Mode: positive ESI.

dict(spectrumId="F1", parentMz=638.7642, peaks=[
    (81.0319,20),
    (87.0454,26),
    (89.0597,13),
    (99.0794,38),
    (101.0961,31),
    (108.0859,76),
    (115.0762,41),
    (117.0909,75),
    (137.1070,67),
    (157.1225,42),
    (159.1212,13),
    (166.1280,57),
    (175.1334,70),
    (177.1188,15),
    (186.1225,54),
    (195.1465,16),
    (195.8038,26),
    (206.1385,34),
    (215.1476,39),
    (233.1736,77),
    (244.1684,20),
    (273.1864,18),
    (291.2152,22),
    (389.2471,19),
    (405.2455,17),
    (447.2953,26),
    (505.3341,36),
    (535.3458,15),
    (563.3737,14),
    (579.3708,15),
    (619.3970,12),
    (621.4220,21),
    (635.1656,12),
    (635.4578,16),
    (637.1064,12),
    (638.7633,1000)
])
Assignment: Low-mass fragments fit 157.1225 C9H17O2+, 137.1070 C8H13N2+, 117.0909 C6H13O2+, 101.0961 C6H13O+, 89.0597 C4H9O2+. tR 8.9 min.

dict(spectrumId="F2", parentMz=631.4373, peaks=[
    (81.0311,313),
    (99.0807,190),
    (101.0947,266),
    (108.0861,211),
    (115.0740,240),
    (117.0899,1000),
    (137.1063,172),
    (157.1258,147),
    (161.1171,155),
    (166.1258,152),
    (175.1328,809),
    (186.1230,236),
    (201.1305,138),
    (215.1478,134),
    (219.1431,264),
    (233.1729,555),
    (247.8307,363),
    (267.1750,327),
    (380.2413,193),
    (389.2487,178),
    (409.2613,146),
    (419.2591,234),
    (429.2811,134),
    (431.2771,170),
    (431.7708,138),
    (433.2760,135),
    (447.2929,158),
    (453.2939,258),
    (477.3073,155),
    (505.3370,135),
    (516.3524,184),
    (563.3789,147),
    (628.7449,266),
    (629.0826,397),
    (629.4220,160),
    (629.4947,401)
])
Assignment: Low-mass fragments fit 161.1171 C8H17O3+, 99.0807 C6H11O+. tR 8.9 min.

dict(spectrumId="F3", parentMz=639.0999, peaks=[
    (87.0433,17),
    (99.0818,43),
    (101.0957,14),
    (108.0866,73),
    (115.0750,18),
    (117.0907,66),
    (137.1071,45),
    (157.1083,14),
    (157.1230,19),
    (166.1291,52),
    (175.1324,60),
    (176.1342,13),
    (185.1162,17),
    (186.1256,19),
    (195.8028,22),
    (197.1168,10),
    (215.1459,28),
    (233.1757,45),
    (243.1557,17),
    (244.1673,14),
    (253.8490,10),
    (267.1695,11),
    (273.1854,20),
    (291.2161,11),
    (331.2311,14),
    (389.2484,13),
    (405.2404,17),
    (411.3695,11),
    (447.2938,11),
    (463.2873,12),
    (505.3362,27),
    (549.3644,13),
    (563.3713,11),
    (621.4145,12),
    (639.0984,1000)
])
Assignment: Low-mass fragments fit 157.1230 C9H17O2+, 157.1083 C6H13N4O+, 137.1071 C8H13N2+, 87.0433 C4H7O2+. tR 8.9 min.
